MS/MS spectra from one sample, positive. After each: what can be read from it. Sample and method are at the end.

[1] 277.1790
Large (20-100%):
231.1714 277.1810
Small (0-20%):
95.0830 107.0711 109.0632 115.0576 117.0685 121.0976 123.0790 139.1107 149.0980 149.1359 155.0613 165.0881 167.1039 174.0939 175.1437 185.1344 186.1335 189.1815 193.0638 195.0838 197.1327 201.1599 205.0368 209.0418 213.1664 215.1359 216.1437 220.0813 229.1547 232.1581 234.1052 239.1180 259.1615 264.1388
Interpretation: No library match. Formula: undetermined. Mass differences fit CH2O2 to 231.1714. Low-mass fragments fit 139.1107 C9H15O+, 117.0685 C9H9+. Observed at 5.9 min.

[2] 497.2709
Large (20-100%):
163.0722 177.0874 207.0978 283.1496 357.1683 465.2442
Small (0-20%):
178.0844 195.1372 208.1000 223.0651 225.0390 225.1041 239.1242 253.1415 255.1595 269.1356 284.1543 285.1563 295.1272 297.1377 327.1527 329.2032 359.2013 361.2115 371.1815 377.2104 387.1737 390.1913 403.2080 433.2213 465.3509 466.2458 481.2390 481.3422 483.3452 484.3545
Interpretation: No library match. Formula: undetermined. Observed at 5.9 min.

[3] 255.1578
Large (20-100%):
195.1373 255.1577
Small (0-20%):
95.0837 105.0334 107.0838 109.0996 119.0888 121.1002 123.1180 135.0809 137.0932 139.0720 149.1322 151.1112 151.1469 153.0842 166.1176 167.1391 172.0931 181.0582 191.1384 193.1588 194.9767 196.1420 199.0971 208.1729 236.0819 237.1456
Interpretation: Ion formula probably C14H23O4+. A better scan would help confirm this. (p = 0.80). Observed at 5.9 min.
Peak assignments: m/z 255.1577 precursor; m/z 195.1373 C12H19O2+ loss of C2H4O2; m/z 151.1469 C11H19+; m/z 149.1322 C11H17+; m/z 105.0334 C7H5O+

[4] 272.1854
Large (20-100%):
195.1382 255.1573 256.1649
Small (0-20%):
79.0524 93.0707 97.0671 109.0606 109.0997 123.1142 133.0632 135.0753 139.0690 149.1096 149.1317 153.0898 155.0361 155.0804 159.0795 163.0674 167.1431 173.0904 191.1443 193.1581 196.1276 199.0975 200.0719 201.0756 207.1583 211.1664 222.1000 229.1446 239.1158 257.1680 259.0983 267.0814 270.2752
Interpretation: Ion formula probably C14H26NO4+. (p = 0.81). Observed at 5.9 min.
Peak assignments: m/z 255.1573 C14H23O4+ loss of NH3; m/z 193.1581 C13H21O+ loss of CH5NO3; m/z 149.1317 C11H17+; m/z 133.0632 C9H9O+

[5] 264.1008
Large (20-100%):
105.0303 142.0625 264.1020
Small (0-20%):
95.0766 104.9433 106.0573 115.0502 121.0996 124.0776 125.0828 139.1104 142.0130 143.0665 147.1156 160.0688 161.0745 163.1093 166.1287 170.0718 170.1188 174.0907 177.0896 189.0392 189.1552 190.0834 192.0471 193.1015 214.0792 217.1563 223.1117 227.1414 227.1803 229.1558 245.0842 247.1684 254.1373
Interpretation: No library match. Formula: undetermined. Observed at 5.9 min.

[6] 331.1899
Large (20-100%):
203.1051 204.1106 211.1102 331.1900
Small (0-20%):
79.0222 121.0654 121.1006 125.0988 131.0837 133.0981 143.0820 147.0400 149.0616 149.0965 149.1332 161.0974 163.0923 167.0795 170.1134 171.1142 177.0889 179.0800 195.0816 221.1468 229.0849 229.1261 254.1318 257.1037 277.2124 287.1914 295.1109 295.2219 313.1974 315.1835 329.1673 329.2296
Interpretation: Composition C20H27O4+; not identified further. Some main peaks are unassigned, so the spectrum may be mixed. Observed at 5.9 min.

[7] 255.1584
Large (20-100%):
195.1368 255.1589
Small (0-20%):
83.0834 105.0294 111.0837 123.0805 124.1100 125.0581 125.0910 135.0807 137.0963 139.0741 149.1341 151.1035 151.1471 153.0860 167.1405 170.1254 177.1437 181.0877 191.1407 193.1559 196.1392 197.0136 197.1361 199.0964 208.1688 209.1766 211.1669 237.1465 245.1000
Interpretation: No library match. Ranked ion formulas (unconfirmed): C14H23O4+ (29% of fragment height). If right, neutral C14H22O4, [M+H]+. If C14H23O4+: fragment formulas: 237.1465 C14H21O3+, 195.1368 C12H19O2+, 191.1407 C13H19O+, 139.0741 C8H11O2+, 125.0581 C7H9O2+. Mass differences fit C2H4O2 to 195.1368, CH2O2 + H2O to 191.1407. Observed at 5.9 min.

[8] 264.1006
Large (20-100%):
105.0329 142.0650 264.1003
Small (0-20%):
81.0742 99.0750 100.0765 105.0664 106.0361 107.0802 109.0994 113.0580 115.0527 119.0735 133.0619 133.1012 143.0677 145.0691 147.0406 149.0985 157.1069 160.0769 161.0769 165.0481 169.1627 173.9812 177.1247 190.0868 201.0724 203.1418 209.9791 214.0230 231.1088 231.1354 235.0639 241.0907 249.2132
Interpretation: Ion formula probably C17H14NO2+. A better scan would help confirm this. (p = 0.79). Observed at 5.9 min.
Peak assignments: m/z 264.1003 precursor; m/z 142.0650 C10H8N+; m/z 115.0527 C9H7+; m/z 105.0329 C7H5O+

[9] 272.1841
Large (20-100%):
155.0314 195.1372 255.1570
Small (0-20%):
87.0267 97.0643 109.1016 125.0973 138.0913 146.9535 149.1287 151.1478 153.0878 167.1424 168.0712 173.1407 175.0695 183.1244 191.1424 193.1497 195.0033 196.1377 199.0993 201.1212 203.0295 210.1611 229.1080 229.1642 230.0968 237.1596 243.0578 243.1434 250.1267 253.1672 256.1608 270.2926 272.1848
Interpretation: Ion formula probably C14H26NO4+. A better scan would help confirm this. (p = 0.79). Observed at 5.9 min.
Peak assignments: m/z 272.1848 precursor; m/z 255.1570 C14H23O4+ loss of NH3; m/z 195.1372 C12H19O2+ loss of C2H7NO2; m/z 191.1424 C13H19O+ loss of CH7NO3; m/z 167.1424 C11H19O+; m/z 151.1478 C11H19+; m/z 138.0913 C8H12NO+; m/z 97.0643 C6H9O+

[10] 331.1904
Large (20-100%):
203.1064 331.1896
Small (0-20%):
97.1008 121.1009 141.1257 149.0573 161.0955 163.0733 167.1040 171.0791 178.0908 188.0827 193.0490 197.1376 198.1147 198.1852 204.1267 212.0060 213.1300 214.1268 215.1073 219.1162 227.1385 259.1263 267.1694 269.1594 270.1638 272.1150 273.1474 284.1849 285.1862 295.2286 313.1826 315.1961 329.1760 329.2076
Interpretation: Composition C20H27O4+; not identified further. Observed at 5.9 min.

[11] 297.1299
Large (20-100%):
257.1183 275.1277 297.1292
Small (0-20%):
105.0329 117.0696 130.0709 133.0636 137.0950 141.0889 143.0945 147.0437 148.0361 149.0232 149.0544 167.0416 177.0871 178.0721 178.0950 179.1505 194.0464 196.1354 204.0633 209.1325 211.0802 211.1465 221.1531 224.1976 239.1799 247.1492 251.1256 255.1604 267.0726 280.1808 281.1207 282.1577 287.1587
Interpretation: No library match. Formula: undetermined. Low-mass fragments fit 137.0950 C9H13O+, 117.0696 C9H9+. Observed at 5.9 min.

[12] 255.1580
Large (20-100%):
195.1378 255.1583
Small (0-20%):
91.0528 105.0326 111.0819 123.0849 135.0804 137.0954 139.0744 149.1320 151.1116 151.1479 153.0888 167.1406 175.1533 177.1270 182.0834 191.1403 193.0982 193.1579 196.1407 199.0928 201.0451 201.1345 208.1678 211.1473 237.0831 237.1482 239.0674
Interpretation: Ion formula probably C14H23O4+. Observed at 5.9 min.

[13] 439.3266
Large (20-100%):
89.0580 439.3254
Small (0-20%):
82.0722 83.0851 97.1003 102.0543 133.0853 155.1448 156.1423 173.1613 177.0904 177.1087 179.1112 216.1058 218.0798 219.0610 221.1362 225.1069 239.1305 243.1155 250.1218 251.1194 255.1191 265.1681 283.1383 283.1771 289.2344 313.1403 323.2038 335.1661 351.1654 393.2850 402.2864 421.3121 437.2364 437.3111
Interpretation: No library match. Formula: undetermined. Low-mass fragments fit 133.0853 C6H13O3+, 102.0543 C4H8NO2+, 97.1003 C7H13+, 83.0851 C6H11+. Commonly read as 133.0853 (polyethylene glycol unit), though other structures fit. Observed at 5.9 min.

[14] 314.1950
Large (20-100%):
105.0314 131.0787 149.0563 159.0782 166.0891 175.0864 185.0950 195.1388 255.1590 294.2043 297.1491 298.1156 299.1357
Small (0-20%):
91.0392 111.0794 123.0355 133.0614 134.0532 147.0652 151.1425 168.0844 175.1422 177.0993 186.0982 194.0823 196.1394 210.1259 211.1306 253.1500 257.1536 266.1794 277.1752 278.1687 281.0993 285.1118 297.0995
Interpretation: Ion formula probably C16H28NO5+. This spectrum alone may not be enough to confirm it. Observed at 5.9 min.

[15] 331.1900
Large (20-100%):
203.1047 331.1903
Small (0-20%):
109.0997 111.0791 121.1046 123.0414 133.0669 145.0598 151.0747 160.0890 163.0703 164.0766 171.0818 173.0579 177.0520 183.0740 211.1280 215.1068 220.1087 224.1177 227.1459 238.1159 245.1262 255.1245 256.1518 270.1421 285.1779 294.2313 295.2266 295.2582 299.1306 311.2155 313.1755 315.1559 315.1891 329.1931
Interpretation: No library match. Formula: undetermined. Low-mass fragments fit 151.0747 C9H11O2+. Observed at 6.0 min.

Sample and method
Study organism: Sediment community
MS platform: maXis
Method: maXis
Extract: ethyl acetate
Material: sediment extract
Dataset: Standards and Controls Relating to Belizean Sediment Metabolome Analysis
Tags: Sediment metabolome
Repository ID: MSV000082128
